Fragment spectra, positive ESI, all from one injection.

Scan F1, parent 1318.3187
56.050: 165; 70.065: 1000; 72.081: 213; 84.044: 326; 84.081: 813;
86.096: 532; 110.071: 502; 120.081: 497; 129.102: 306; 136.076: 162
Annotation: Low-mass fragments fit 136.076 C8H10NO+, 129.102 C6H13N2O+, 120.081 C8H10N+, 110.071 C5H8N3+, 86.096 C5H12N+, 84.081 C5H10N+, 84.044 C4H6NO+, 72.081 C4H10N+, 70.065 C4H8N+, 56.050 C3H6N+. Often a marker: 136.076 (tyrosine immonium), 120.081 (phenylalanine immonium), 110.071 (histidine immonium); isomers are possible. No formula scored well. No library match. RT 4.9 min.

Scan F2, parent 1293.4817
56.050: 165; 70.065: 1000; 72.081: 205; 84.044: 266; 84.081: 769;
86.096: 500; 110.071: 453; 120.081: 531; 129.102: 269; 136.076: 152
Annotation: Low-mass fragments fit 136.076 C8H10NO+, 129.102 C6H13N2O+, 120.081 C8H10N+, 110.071 C5H8N3+, 86.096 C5H12N+, 84.081 C5H10N+, 84.044 C4H6NO+, 72.081 C4H10N+, 70.065 C4H8N+, 56.050 C3H6N+. Often a marker: 136.076 (tyrosine immonium), 120.081 (phenylalanine immonium), 110.071 (histidine immonium); isomers are possible. No formula scored well. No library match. RT 4.9 min.

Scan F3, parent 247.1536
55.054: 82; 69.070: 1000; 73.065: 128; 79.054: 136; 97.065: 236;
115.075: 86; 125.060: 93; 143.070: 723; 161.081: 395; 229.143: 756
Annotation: Tentatively 9-(3-hydroxypropoxy)-9-oxononanoic acid, O=C(O)CCCCCCCC(=O)OCCCO (C12H22O5, [M+H]+). Estimated probability 0.55. RT 4.9 min.
Structure candidates for C12H22O5 [M+H]+, most likely first: 9-(3-hydroxypropoxy)-9-oxononanoic acid, O=C(O)CCCCCCCC(=O)OCCCO 0.55 | 7-(5-hydroxypentoxy)-7-oxoheptanoic acid, O=C(O)CCCCCC(=O)OCCCCCO 0.08 | 9-(2-hydroxypropoxy)-9-oxononanoic acid, CC(O)COC(=O)CCCCCCCC(=O)O 0.04 | something else 0.33
Peak assignments: 229.143 C12H21O4+ loss of H2O | 161.081 C7H13O4+ loss of C5H10O | 143.070 C7H11O3+ loss of C5H12O2 | 125.060 C7H9O2+ loss of C5H14O3 | 115.075 C6H11O2+ loss of C6H12O3 | 97.065 C6H9O+ loss of C6H14O4 | 79.054 C6H7+ loss of C6H16O5 | 73.065 C4H9O+ loss of C8H14O4 | 69.070 C5H9+ loss of C7H14O5 | 55.054 C4H7+ loss of C8H16O5

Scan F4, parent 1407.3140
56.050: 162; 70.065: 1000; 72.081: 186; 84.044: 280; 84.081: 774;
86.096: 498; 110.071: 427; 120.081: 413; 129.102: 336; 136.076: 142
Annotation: Low-mass fragments fit 136.076 C8H10NO+, 129.102 C6H13N2O+, 120.081 C8H10N+, 110.071 C5H8N3+, 86.096 C5H12N+, 84.081 C5H10N+, 84.044 C4H6NO+, 72.081 C4H10N+, 70.065 C4H8N+, 56.050 C3H6N+. Often a marker: 120.081 (phenylalanine immonium), 110.071 (histidine immonium), 86.096 (leucine or isoleucine immonium); isomers are possible. No formula scored well. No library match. RT 4.9 min.

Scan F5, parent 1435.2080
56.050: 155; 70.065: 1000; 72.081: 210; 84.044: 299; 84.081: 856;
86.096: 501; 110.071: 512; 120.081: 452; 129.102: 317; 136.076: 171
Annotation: Low-mass fragments fit 136.076 C8H10NO+, 129.102 C6H13N2O+, 120.081 C8H10N+, 110.071 C5H8N3+, 86.096 C5H12N+, 84.081 C5H10N+, 84.044 C4H6NO+, 72.081 C4H10N+, 70.065 C4H8N+, 56.050 C3H6N+. Often a marker: 136.076 (tyrosine immonium), 120.081 (phenylalanine immonium), 110.071 (histidine immonium); isomers are possible. No formula scored well. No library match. RT 4.9 min.

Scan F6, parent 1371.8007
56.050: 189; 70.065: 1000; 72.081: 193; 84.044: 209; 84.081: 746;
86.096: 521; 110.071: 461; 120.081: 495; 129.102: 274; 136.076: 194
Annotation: Low-mass fragments fit 136.076 C8H10NO+, 129.102 C6H13N2O+, 120.081 C8H10N+, 110.071 C5H8N3+, 86.096 C5H12N+, 84.081 C5H10N+, 84.044 C4H6NO+, 72.081 C4H10N+, 70.065 C4H8N+, 56.050 C3H6N+. Often a marker: 136.076 (tyrosine immonium), 120.081 (phenylalanine immonium), 110.071 (histidine immonium); isomers are possible. No formula scored well. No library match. RT 5.0 min.

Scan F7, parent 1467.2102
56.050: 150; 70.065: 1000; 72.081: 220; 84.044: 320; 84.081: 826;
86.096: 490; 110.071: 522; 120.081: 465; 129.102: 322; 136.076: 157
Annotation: Low-mass fragments fit 136.076 C8H10NO+, 129.102 C6H13N2O+, 120.081 C8H10N+, 110.071 C5H8N3+, 86.096 C5H12N+, 84.081 C5H10N+, 84.044 C4H6NO+, 72.081 C4H10N+, 70.065 C4H8N+, 56.050 C3H6N+. Often a marker: 136.076 (tyrosine immonium), 120.081 (phenylalanine immonium), 110.071 (histidine immonium); isomers are possible. No formula scored well. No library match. RT 5.0 min.

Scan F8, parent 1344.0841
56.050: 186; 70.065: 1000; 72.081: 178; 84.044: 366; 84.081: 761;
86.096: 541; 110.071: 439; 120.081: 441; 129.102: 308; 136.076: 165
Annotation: Low-mass fragments fit 136.076 C8H10NO+, 129.102 C6H13N2O+, 120.081 C8H10N+, 110.071 C5H8N3+, 86.096 C5H12N+, 84.081 C5H10N+, 84.044 C4H6NO+, 72.081 C4H10N+, 70.065 C4H8N+, 56.050 C3H6N+. Often a marker: 136.076 (tyrosine immonium), 120.081 (phenylalanine immonium), 110.071 (histidine immonium); isomers are possible. No formula scored well. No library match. RT 5.0 min.

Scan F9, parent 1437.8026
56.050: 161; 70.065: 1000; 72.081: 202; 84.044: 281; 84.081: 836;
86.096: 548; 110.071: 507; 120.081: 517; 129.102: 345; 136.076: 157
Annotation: Low-mass fragments fit 136.076 C8H10NO+, 129.102 C6H13N2O+, 120.081 C8H10N+, 110.071 C5H8N3+, 86.096 C5H12N+, 84.081 C5H10N+, 84.044 C4H6NO+, 72.081 C4H10N+, 70.065 C4H8N+, 56.050 C3H6N+. Often a marker: 136.076 (tyrosine immonium), 120.081 (phenylalanine immonium), 110.071 (histidine immonium); isomers are possible. No formula scored well. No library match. RT 5.0 min.

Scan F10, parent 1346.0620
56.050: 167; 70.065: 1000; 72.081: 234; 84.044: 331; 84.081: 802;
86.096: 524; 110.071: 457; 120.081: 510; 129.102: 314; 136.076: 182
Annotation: Low-mass fragments fit 136.076 C8H10NO+, 129.102 C6H13N2O+, 120.081 C8H10N+, 110.071 C5H8N3+, 86.096 C5H12N+, 84.081 C5H10N+, 84.044 C4H6NO+, 72.081 C4H10N+, 70.065 C4H8N+, 56.050 C3H6N+. Often a marker: 136.076 (tyrosine immonium), 120.081 (phenylalanine immonium), 110.071 (histidine immonium); isomers are possible. No formula scored well. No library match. RT 5.0 min.

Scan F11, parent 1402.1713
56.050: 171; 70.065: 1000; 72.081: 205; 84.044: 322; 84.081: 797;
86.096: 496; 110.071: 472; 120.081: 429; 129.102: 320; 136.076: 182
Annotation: Low-mass fragments fit 136.076 C8H10NO+, 129.102 C6H13N2O+, 120.081 C8H10N+, 110.071 C5H8N3+, 86.096 C5H12N+, 84.081 C5H10N+, 84.044 C4H6NO+, 72.081 C4H10N+, 70.065 C4H8N+, 56.050 C3H6N+. Often a marker: 136.076 (tyrosine immonium), 120.081 (phenylalanine immonium), 110.071 (histidine immonium); isomers are possible. No formula scored well. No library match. RT 5.0 min.

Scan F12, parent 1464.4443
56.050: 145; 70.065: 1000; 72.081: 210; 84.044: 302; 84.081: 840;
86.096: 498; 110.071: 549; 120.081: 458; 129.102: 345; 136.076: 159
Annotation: Low-mass fragments fit 136.076 C8H10NO+, 129.102 C6H13N2O+, 120.081 C8H10N+, 110.071 C5H8N3+, 86.096 C5H12N+, 84.081 C5H10N+, 84.044 C4H6NO+, 72.081 C4H10N+, 70.065 C4H8N+, 56.050 C3H6N+. Often a marker: 136.076 (tyrosine immonium), 120.081 (phenylalanine immonium), 110.071 (histidine immonium); isomers are possible. No formula scored well. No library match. RT 5.0 min.

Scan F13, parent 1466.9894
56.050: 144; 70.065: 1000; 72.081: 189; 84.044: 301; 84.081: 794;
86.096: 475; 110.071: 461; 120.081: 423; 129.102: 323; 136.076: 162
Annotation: Low-mass fragments fit 136.076 C8H10NO+, 129.102 C6H13N2O+, 120.081 C8H10N+, 110.071 C5H8N3+, 86.096 C5H12N+, 84.081 C5H10N+, 84.044 C4H6NO+, 72.081 C4H10N+, 70.065 C4H8N+, 56.050 C3H6N+. Often a marker: 136.076 (tyrosine immonium), 120.081 (phenylalanine immonium), 110.071 (histidine immonium); isomers are possible. No formula scored well. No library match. RT 5.0 min.

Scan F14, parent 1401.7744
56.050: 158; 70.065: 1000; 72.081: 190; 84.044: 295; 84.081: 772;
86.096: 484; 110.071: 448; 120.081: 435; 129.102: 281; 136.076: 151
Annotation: Low-mass fragments fit 136.076 C8H10NO+, 129.102 C6H13N2O+, 120.081 C8H10N+, 110.071 C5H8N3+, 86.096 C5H12N+, 84.081 C5H10N+, 84.044 C4H6NO+, 72.081 C4H10N+, 70.065 C4H8N+, 56.050 C3H6N+. Often a marker: 136.076 (tyrosine immonium), 120.081 (phenylalanine immonium), 110.071 (histidine immonium); isomers are possible. No formula scored well. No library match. RT 5.0 min.

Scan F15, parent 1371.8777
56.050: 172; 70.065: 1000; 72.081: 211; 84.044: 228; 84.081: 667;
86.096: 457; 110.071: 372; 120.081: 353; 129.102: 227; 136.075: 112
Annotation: Low-mass fragments fit 136.075 C8H10NO+, 129.102 C6H13N2O+, 120.081 C8H10N+, 110.071 C5H8N3+, 86.096 C5H12N+, 84.081 C5H10N+, 84.044 C4H6NO+, 72.081 C4H10N+, 70.065 C4H8N+, 56.050 C3H6N+. Often a marker: 120.081 (phenylalanine immonium), 110.071 (histidine immonium), 86.096 (leucine or isoleucine immonium); isomers are possible. No formula scored well. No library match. RT 5.0 min.

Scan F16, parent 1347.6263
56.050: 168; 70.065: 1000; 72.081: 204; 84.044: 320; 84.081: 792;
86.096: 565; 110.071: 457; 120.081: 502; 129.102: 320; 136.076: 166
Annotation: Low-mass fragments fit 136.076 C8H10NO+, 129.102 C6H13N2O+, 120.081 C8H10N+, 110.071 C5H8N3+, 86.096 C5H12N+, 84.081 C5H10N+, 84.044 C4H6NO+, 72.081 C4H10N+, 70.065 C4H8N+, 56.050 C3H6N+. Often a marker: 136.076 (tyrosine immonium), 120.081 (phenylalanine immonium), 110.071 (histidine immonium); isomers are possible. No formula scored well. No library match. RT 5.0 min.

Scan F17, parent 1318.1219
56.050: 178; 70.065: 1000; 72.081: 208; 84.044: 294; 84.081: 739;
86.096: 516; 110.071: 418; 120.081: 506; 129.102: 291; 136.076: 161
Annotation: Low-mass fragments fit 136.076 C8H10NO+, 129.102 C6H13N2O+, 120.081 C8H10N+, 110.071 C5H8N3+, 86.096 C5H12N+, 84.081 C5H10N+, 84.044 C4H6NO+, 72.081 C4H10N+, 70.065 C4H8N+, 56.050 C3H6N+. Often a marker: 136.076 (tyrosine immonium), 120.081 (phenylalanine immonium), 110.071 (histidine immonium); isomers are possible. No formula scored well. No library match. RT 5.0 min.

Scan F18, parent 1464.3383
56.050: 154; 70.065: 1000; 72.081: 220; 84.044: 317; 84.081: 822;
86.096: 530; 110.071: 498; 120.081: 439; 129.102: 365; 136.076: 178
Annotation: Low-mass fragments fit 136.076 C8H10NO+, 129.102 C6H13N2O+, 120.081 C8H10N+, 110.071 C5H8N3+, 86.096 C5H12N+, 84.081 C5H10N+, 84.044 C4H6NO+, 72.081 C4H10N+, 70.065 C4H8N+, 56.050 C3H6N+. Often a marker: 136.076 (tyrosine immonium), 120.081 (phenylalanine immonium), 110.071 (histidine immonium); isomers are possible. No formula scored well. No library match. RT 5.0 min.

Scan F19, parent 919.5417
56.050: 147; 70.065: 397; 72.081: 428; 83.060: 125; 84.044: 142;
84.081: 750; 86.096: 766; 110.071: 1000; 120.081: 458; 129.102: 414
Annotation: Low-mass fragments fit 129.102 C6H13N2O+, 120.081 C8H10N+, 110.071 C5H8N3+, 86.096 C5H12N+, 84.081 C5H10N+, 84.044 C4H6NO+, 83.060 C4H7N2+, 72.081 C4H10N+, 70.065 C4H8N+, 56.050 C3H6N+. Often a marker: 120.081 (phenylalanine immonium), 110.071 (histidine immonium), 86.096 (leucine or isoleucine immonium); isomers are possible. No formula scored well. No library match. RT 5.0 min.

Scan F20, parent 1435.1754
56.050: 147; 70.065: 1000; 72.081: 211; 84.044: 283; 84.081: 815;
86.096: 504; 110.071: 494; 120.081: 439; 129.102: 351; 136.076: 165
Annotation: Low-mass fragments fit 136.076 C8H10NO+, 129.102 C6H13N2O+, 120.081 C8H10N+, 110.071 C5H8N3+, 86.096 C5H12N+, 84.081 C5H10N+, 84.044 C4H6NO+, 72.081 C4H10N+, 70.065 C4H8N+, 56.050 C3H6N+. Often a marker: 136.076 (tyrosine immonium), 120.081 (phenylalanine immonium), 110.071 (histidine immonium); isomers are possible. No formula scored well. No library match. RT 5.0 min.

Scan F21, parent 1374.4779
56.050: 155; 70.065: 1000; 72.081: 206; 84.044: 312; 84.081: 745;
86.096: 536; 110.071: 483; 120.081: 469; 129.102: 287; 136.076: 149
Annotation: Low-mass fragments fit 136.076 C8H10NO+, 129.102 C6H13N2O+, 120.081 C8H10N+, 110.071 C5H8N3+, 86.096 C5H12N+, 84.081 C5H10N+, 84.044 C4H6NO+, 72.081 C4H10N+, 70.065 C4H8N+, 56.050 C3H6N+. Often a marker: 120.081 (phenylalanine immonium), 110.071 (histidine immonium), 86.096 (leucine or isoleucine immonium); isomers are possible. No formula scored well. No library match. RT 5.0 min.

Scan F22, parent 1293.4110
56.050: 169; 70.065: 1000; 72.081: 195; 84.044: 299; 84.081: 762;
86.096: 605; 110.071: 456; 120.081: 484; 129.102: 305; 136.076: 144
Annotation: Low-mass fragments fit 136.076 C8H10NO+, 129.102 C6H13N2O+, 120.081 C8H10N+, 110.071 C5H8N3+, 86.096 C5H12N+, 84.081 C5H10N+, 84.044 C4H6NO+, 72.081 C4H10N+, 70.065 C4H8N+, 56.050 C3H6N+. Often a marker: 120.081 (phenylalanine immonium), 110.071 (histidine immonium), 86.096 (leucine or isoleucine immonium); isomers are possible. No formula scored well. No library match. RT 5.0 min.

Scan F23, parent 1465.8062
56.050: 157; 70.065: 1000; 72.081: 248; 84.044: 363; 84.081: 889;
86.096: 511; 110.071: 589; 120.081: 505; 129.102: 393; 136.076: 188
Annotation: Low-mass fragments fit 136.076 C8H10NO+, 129.102 C6H13N2O+, 120.081 C8H10N+, 110.071 C5H8N3+, 86.096 C5H12N+, 84.081 C5H10N+, 84.044 C4H6NO+, 72.081 C4H10N+, 70.065 C4H8N+, 56.050 C3H6N+. Often a marker: 136.076 (tyrosine immonium), 120.081 (phenylalanine immonium), 110.071 (histidine immonium); isomers are possible. No formula scored well. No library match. RT 5.0 min.

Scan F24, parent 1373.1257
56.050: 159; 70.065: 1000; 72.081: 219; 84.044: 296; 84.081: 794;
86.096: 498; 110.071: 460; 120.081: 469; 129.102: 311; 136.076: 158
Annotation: Low-mass fragments fit 136.076 C8H10NO+, 129.102 C6H13N2O+, 120.081 C8H10N+, 110.071 C5H8N3+, 86.096 C5H12N+, 84.081 C5H10N+, 84.044 C4H6NO+, 72.081 C4H10N+, 70.065 C4H8N+, 56.050 C3H6N+. Often a marker: 136.076 (tyrosine immonium), 120.081 (phenylalanine immonium), 110.071 (histidine immonium); isomers are possible. No formula scored well. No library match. RT 5.0 min.

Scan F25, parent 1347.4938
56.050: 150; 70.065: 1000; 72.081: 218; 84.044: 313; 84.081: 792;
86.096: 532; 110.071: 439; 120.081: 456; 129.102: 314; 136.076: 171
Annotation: Low-mass fragments fit 136.076 C8H10NO+, 129.102 C6H13N2O+, 120.081 C8H10N+, 110.071 C5H8N3+, 86.096 C5H12N+, 84.081 C5H10N+, 84.044 C4H6NO+, 72.081 C4H10N+, 70.065 C4H8N+, 56.050 C3H6N+. Often a marker: 136.076 (tyrosine immonium), 120.081 (phenylalanine immonium), 110.071 (histidine immonium); isomers are possible. No formula scored well. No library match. RT 5.0 min.

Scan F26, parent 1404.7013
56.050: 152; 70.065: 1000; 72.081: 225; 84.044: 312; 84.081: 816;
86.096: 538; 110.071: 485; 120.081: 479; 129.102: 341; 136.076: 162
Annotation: Low-mass fragments fit 136.076 C8H10NO+, 129.102 C6H13N2O+, 120.081 C8H10N+, 110.071 C5H8N3+, 86.096 C5H12N+, 84.081 C5H10N+, 84.044 C4H6NO+, 72.081 C4H10N+, 70.065 C4H8N+, 56.050 C3H6N+. Often a marker: 136.076 (tyrosine immonium), 120.081 (phenylalanine immonium), 110.071 (histidine immonium); isomers are possible. No formula scored well. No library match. RT 5.0 min.

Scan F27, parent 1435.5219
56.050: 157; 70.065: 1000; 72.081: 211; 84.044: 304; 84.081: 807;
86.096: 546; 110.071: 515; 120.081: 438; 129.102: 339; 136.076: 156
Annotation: Low-mass fragments fit 136.076 C8H10NO+, 129.102 C6H13N2O+, 120.081 C8H10N+, 110.071 C5H8N3+, 86.096 C5H12N+, 84.081 C5H10N+, 84.044 C4H6NO+, 72.081 C4H10N+, 70.065 C4H8N+, 56.050 C3H6N+. Often a marker: 136.076 (tyrosine immonium), 120.081 (phenylalanine immonium), 110.071 (histidine immonium); isomers are possible. No formula scored well. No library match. RT 5.0 min.

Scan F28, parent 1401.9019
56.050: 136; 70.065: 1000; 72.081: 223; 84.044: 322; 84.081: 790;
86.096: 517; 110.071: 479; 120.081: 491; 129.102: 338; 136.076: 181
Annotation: Low-mass fragments fit 136.076 C8H10NO+, 129.102 C6H13N2O+, 120.081 C8H10N+, 110.071 C5H8N3+, 86.096 C5H12N+, 84.081 C5H10N+, 84.044 C4H6NO+, 72.081 C4H10N+, 70.065 C4H8N+, 56.050 C3H6N+. Often a marker: 136.076 (tyrosine immonium), 120.081 (phenylalanine immonium), 110.071 (histidine immonium); isomers are possible. No formula scored well. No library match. RT 5.0 min.

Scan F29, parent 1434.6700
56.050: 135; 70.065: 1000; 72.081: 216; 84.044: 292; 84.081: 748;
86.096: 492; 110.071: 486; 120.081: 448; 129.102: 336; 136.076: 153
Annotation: Low-mass fragments fit 136.076 C8H10NO+, 129.102 C6H13N2O+, 120.081 C8H10N+, 110.071 C5H8N3+, 86.096 C5H12N+, 84.081 C5H10N+, 84.044 C4H6NO+, 72.081 C4H10N+, 70.065 C4H8N+, 56.050 C3H6N+. Often a marker: 136.076 (tyrosine immonium), 120.081 (phenylalanine immonium), 110.071 (histidine immonium); isomers are possible. No formula scored well. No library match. RT 5.0 min.

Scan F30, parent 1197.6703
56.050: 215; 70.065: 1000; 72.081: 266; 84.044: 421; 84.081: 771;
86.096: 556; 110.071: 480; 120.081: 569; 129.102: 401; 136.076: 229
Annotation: Ion formula probably C54H93N12O18+. Estimated probability 0.55. RT 5.0 min.
Peak assignments: 136.076 C8H10NO+ | 129.102 C6H13N2O+ | 120.081 C8H10N+ | 110.071 C5H8N3+ | 86.096 C5H12N+ | 84.081 C5H10N+ | 84.044 C4H6NO+ | 72.081 C4H10N+ | 70.065 C4H8N+ | 56.050 C3H6N+

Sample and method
Source: Mus musculus
Instrument: Q Exactive
Study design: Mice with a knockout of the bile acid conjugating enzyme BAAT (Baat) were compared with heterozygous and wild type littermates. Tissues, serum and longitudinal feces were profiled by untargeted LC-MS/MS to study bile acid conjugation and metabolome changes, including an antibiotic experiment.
Extract: 70% methanol
Material: blood serum
Project: BAAT knockout mouse metabolome
